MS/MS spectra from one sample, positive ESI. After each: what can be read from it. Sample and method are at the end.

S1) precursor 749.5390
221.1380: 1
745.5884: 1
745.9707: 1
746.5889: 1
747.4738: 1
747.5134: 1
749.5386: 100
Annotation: Ion formula probably C38H78NaO12+. Another ion of the same compound would help confirm this. tR 7.6 min.

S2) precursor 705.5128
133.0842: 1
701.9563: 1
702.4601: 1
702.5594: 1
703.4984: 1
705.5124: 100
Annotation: Ion formula probably C36H74NaO11+. Another ion of the same compound would help confirm this. tR 7.7 min.

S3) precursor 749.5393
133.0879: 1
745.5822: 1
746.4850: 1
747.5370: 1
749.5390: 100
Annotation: Ion formula probably C38H78NaO12+. Another ion of the same compound would help confirm this. tR 7.7 min.

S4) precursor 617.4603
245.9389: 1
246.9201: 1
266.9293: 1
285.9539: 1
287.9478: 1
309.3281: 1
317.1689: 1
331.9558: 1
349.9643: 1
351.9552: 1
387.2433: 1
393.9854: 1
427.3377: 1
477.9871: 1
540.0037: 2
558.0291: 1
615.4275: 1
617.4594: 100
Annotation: Ion formula probably C32H66NaO9+. Another ion of the same compound would help confirm this. tR 7.7 min.

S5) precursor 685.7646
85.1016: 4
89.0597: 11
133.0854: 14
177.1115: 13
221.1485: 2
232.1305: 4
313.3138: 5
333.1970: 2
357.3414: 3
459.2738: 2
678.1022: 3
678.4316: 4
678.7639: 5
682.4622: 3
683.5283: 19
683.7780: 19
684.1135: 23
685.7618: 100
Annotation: Small ions: 89.0597 C4H9O2+, 85.1016 C6H13+. Possible markers: 89.0597 (polyethylene glycol unit). No confident formula. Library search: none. tR 7.7 min.

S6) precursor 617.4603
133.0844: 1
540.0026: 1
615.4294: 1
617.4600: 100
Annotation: Ion formula probably C32H66NaO9+. Another ion of the same compound would help confirm this. tR 7.7 min.

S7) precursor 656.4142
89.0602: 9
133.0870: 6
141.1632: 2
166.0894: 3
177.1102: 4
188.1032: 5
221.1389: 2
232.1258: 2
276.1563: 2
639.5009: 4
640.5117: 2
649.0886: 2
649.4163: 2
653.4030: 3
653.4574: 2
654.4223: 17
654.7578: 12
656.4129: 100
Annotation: Small ions: 141.1632 C10H21+, 89.0602 C4H9O2+. Possible markers: 89.0602 (polyethylene glycol unit). No confident formula. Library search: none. tR 7.7 min.

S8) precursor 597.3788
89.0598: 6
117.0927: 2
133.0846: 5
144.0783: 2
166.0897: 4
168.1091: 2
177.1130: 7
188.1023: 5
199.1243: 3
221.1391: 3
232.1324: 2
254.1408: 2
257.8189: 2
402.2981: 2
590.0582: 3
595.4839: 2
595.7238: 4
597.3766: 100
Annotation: Small ions: 89.0598 C4H9O2+. Possible markers: 89.0598 (polyethylene glycol unit). No confident formula. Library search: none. tR 7.8 min.
